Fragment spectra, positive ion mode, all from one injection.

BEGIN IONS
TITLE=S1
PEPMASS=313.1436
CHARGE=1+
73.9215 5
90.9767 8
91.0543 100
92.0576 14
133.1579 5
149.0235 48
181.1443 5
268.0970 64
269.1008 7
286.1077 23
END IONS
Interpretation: [M+H]+ of C19H20O4; probably Benzyl butyl phthalate, CCCCOC(=O)c1ccccc1C(=O)OCc1ccccc1 or a near isomer. Estimated probability 0.71. Elutes at 6.7 min.
Ranked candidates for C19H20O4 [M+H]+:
  0.71 Benzyl butyl phthalate, CCCCOC(=O)c1ccccc1C(=O)OCc1ccccc1
  0.29 other

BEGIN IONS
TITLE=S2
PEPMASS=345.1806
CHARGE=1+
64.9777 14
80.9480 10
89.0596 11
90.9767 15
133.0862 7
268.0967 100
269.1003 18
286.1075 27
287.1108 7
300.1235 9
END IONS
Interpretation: Losses from the precursor: C3H9N to 286.1075. Ion formula probably C19H25N2O4+. The call may need more than this one scan. Estimated probability 0.62. Elutes at 5.5 min.

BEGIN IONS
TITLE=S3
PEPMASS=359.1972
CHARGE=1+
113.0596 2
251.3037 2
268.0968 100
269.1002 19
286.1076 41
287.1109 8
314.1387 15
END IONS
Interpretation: Losses from the precursor: C2H7N to 314.1387. Ion formula probably C20H27N2O4+. Some main peaks are unassigned, so the spectrum may be mixed. Elutes at 5.8 min.

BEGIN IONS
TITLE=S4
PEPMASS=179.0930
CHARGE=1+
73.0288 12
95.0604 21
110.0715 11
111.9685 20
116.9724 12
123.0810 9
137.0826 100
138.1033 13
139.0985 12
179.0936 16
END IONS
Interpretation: Losses from the precursor: C2H2O to 137.0826. Ion formula probably C8H11N4O+. Estimated probability 0.63. Elutes at 7.0 min.

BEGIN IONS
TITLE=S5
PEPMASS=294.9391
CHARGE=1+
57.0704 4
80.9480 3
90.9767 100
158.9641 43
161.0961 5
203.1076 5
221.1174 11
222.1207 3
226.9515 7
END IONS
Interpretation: Likely inorganic or metal-containing ion. Estimated probability 0.80. Elutes at 6.5 min.

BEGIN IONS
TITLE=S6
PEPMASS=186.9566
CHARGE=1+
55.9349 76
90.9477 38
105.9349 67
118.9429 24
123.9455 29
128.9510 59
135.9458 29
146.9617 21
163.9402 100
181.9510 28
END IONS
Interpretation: Likely inorganic or metal-containing ion. Estimated probability 0.80. Elutes at 9.9 min.

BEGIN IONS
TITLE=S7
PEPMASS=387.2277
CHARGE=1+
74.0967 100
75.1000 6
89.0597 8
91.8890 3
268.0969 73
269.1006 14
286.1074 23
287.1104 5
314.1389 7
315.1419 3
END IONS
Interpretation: Ion C22H31N2O4+, likely [M+H]+ of C22H30N2O4; structure open. Estimated probability 0.89. Elutes at 5.8 min.

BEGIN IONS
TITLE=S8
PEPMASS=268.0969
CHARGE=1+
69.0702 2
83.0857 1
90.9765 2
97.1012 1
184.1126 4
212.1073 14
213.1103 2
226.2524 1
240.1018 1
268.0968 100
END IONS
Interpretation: Ion formula probably C16H14NO3+. Estimated probability 0.70. Elutes at 5.4 min.

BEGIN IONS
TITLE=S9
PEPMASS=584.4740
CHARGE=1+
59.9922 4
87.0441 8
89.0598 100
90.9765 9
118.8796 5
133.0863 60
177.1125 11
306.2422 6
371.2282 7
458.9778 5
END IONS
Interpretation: Tentatively CCCCCCCCCCCCCCOCCOCCOCCOCCOCCOCCOCCOCCO or a related isomer (C30H62O9, [M+NH4]+). Estimated probability 0.59. Elutes at 7.4 min.
Ranked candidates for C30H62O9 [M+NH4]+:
  0.59 CCCCCCCCCCCCCCOCCOCCOCCOCCOCCOCCOCCOCCO
  0.41 other

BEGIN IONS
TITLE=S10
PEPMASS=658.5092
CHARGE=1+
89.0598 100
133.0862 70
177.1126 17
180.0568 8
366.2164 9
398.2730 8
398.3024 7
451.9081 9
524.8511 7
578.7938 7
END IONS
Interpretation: Ion C33H72NO11+, likely [M+NH4]+ of C33H68O11; structure open. Likely class: Organooxygen compounds. This scan alone may not settle the call. Estimated probability 0.90. Elutes at 7.1 min.
Ranked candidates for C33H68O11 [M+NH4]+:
  0.36 C13-Alcohol-10-ethoxylate, CCCCCCCCCCCCCOCCOCCOCCOCCOCCOCCOCCOCCOCCOCCO
  0.06 CC(C)CCCCCCCCCCOCCOCCOCCOCCOCCOCCOCCOCCOCCOCCO
  0.58 other

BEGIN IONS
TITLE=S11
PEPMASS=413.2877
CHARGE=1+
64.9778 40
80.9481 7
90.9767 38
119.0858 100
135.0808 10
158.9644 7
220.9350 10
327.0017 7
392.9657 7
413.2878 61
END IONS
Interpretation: Ion C21H42NaO6+, likely [M+Na]+ of C21H42O6; structure open. Another ion of the same compound would help confirm this. Estimated probability 0.86. Elutes at 5.7 min.

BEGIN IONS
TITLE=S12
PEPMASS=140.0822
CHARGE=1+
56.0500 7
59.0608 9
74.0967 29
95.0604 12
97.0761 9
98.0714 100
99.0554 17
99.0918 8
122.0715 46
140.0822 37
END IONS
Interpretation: Losses from the precursor: H2O to 122.0715, C2H2O to 98.0714, CH3NO to 95.0604. Ion C6H10N3O+, likely [M+H]+ of C6H9N3O; structure open. Estimated probability 0.84. Elutes at 7.4 min.

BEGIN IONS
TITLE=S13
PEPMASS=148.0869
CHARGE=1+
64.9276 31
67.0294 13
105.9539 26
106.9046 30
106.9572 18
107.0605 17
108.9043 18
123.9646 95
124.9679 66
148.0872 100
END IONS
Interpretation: By mass alone: 107.0605 C6H7N2+, 67.0294 C3H3N2+. Elutes at 8.7 min.

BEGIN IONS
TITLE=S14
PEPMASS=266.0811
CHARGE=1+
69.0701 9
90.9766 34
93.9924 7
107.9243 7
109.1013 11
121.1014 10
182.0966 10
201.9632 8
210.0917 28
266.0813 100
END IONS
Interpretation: The ion is C16H12NO3+. May be an in-source fragment. Elutes at 5.9 min.

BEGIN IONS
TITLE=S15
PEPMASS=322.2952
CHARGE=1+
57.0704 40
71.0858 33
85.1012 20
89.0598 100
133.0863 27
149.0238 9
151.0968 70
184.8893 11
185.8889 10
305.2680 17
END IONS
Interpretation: Losses from the precursor: NH3 to 305.2680. [M+NH4]+ of C17H36O4; probably 2-[2-(2-undecoxyethoxy)ethoxy]ethanol, CCCCCCCCCCCOCCOCCOCCO or a near isomer. Likely class: Organooxygen compounds. Estimated probability 0.71. Elutes at 6.7 min.
Ranked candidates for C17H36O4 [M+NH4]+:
  0.71 2-[2-(2-undecoxyethoxy)ethoxy]ethanol, CCCCCCCCCCCOCCOCCOCCO
  0.29 other

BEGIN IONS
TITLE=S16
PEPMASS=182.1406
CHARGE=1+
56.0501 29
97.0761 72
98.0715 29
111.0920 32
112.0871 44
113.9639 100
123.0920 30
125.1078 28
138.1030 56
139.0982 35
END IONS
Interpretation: By mass alone: 139.0982 C6H11N4+, 138.1030 C7H12N3+, 125.1078 C7H13N2+, 123.0920 C7H11N2+, 112.0871 C5H10N3+, 111.0920 C6H11N2+, 98.0715 C4H8N3+, 97.0761 C5H9N2+. Elutes at 8.2 min.

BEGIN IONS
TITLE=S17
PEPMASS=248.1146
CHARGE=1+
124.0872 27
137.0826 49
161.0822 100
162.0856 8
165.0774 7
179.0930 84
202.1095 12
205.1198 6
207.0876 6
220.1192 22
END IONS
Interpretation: Losses from the precursor: CO to 220.1192, CH2O2 to 202.1095. Ion formula probably C11H14N5O2+. Estimated probability 0.61. Elutes at 8.5 min.

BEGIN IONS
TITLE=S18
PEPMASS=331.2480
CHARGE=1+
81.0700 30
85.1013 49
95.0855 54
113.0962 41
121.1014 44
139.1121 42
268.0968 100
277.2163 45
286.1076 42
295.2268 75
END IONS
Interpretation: Losses from the precursor: 2 H2O to 295.2268, 3 H2O to 277.2163. Ion C18H35O5+, likely [M+H]+ of C18H34O5; structure open. Estimated probability 0.95. Elutes at 5.4 min.

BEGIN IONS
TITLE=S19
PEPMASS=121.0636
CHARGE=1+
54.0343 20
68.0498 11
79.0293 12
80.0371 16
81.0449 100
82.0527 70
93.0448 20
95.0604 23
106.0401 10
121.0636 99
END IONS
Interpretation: By mass alone: 106.0401 C5H4N3+, 93.0448 C5H5N2+, 81.0449 C4H5N2+, 79.0293 C4H3N2+, 54.0343 C3H4N+. Elutes at 8.5 min.

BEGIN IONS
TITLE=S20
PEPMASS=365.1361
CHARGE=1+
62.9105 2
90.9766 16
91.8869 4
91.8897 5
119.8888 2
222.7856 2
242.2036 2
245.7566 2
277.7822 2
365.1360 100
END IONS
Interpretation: The ion is C20H22NaO5+. Another ion of the same compound would help confirm this. Elutes at 6.6 min.

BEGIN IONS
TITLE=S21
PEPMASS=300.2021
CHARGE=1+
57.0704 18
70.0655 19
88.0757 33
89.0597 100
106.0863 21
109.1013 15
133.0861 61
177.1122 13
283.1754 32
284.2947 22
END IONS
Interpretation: Losses from the precursor: NH3 to 283.1754. Ion formula probably C12H30NO7+. Estimated probability 0.89. Elutes at 5.3 min.

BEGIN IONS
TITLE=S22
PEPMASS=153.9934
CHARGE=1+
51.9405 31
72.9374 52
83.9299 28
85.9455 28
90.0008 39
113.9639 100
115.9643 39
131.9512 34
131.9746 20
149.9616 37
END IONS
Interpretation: Likely inorganic or metal-containing ion. Estimated probability 0.80. Elutes at 8.7 min.

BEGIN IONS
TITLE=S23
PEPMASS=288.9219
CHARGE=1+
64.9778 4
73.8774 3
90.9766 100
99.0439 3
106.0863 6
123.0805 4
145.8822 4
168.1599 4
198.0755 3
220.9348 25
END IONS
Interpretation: Likely inorganic or metal-containing ion. This scan alone may not settle the call. Estimated probability 0.78. Elutes at 6.1 min.

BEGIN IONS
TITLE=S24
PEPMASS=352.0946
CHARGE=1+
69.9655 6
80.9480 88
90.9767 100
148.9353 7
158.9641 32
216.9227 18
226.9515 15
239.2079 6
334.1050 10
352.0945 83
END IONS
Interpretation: The ion is C18H19KNO4+. Another ion of the same compound would help confirm this. Some main peaks are unassigned, so the spectrum may be mixed. Elutes at 5.8 min.

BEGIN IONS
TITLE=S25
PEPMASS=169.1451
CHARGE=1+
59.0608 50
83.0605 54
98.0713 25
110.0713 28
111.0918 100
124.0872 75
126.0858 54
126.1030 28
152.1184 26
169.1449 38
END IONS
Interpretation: Losses from the precursor: NH3 to 152.1184, C2H7N to 124.0872, C3H9N to 110.0713. Ion C8H17N4+, likely [M+H]+ of C8H16N4; structure open. Estimated probability 0.79. Elutes at 8.3 min.

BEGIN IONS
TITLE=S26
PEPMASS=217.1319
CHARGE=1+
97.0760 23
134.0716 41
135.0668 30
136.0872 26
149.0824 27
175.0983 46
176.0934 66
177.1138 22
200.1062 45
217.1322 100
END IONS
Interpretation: Losses from the precursor: NH3 to 200.1062. By mass alone: 149.0824 C7H9N4+, 97.0760 C5H9N2+. Elutes at 8.5 min.

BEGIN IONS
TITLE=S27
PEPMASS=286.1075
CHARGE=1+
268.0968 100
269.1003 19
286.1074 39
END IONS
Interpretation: Losses from the precursor: H2O to 268.0968. [M+H]+ of C16H15NO4, probably Coumarin 343, O=C(O)c1cc2cc3c4c(c2oc1=O)CCCN4CCC3. Likely class: Coumarins and derivatives. Estimated probability 0.82. Elutes at 5.4 min.
Ranked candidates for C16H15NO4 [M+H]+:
  0.82 Coumarin 343, O=C(O)c1cc2cc3c4c(c2oc1=O)CCCN4CCC3
  0.18 other

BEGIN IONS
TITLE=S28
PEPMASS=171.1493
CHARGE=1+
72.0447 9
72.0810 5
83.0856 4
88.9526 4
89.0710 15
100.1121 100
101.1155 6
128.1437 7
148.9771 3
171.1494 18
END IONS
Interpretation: Ion C9H19N2O+, likely [M+H]+ of C9H18N2O; structure open. Estimated probability 0.87. Elutes at 6.4 min.
Ranked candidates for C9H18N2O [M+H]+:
  0.21 2-amino-N-cyclohexylpropanamide, CC(N)C(=O)NC1CCCCC1
  0.79 other

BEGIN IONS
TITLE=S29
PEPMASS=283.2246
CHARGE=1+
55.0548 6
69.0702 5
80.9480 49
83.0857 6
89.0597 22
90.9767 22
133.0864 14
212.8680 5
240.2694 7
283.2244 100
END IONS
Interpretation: Likely inorganic or metal-containing ion. This scan alone may not settle the call. Estimated probability 0.78. Elutes at 6.8 min.

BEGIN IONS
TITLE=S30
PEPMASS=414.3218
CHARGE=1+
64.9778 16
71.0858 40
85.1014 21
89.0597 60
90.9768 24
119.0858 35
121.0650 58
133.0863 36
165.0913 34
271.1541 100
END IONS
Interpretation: Tentatively nonoxynol 4, CCCCCCCCCc1ccc(OCCOCCOCCOCCO)cc1 or a related isomer (C23H40O5, [M+NH4]+). Estimated probability 0.51. Elutes at 6.9 min.
Ranked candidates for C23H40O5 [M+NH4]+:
  0.30 CCCCCCC(C)(C)c1ccc(OCCOCCOCCOCCO)cc1
  0.19 nonoxynol 4, CCCCCCCCCc1ccc(OCCOCCOCCOCCO)cc1
  0.51 other

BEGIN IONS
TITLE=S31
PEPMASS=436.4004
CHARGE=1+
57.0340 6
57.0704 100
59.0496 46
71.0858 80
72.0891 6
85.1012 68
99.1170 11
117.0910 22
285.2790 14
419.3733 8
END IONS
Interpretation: Tentatively CCCCCCCCCCCCOCC(C)OCC(C)OCC(C)OCC(C)O or a related isomer (C24H50O5, [M+NH4]+). Estimated probability 0.56. Elutes at 8.1 min.
Ranked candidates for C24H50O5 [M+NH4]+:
  0.56 CCCCCCCCCCCCOCC(C)OCC(C)OCC(C)OCC(C)O
  0.21 2-[2-[2-(2-dodecoxypropoxy)propoxy]propoxy]propan-1-ol, CCCCCCCCCCCCOC(C)COC(C)COC(C)COC(C)CO
  0.23 other

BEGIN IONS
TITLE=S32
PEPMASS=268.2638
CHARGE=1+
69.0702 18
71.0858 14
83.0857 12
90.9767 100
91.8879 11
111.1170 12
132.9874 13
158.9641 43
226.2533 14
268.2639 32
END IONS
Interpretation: Losses from the precursor: C2H2O to 226.2533. Ion formula probably C17H34NO+. This scan alone may not settle the call. Some main peaks are unassigned, so the spectrum may be mixed. Elutes at 7.7 min.

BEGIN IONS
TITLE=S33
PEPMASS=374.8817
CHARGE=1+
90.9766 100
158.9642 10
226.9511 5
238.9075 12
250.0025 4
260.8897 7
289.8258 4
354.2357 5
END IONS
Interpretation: Likely inorganic or metal-containing ion. Estimated probability 0.80. Elutes at 8.7 min.

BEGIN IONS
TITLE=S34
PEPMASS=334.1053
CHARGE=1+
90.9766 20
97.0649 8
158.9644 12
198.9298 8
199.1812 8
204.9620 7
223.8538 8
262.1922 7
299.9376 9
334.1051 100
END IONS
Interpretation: The ion is C18H17NNaO4+. Another ion of the same compound would help confirm this. Elutes at 5.9 min.

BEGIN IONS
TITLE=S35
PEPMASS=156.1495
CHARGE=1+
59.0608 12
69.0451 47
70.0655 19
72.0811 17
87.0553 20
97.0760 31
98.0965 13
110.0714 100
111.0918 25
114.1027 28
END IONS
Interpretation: Losses from the precursor: C3H6 to 114.1027, C2H7N to 111.0918, C3H9N to 97.0760. Ion C8H18N3+, likely [M+H]+ of C8H17N3; structure open. Estimated probability 0.84. Elutes at 8.3 min.

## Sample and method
Mass spectrometer: Q Exactive
Study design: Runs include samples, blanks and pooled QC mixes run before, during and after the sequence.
Method: end of sequence
Run type: pooled QC
Project: Laboratory UC Berkeley Metabolomics
Tags: metabolomics, LC/MS
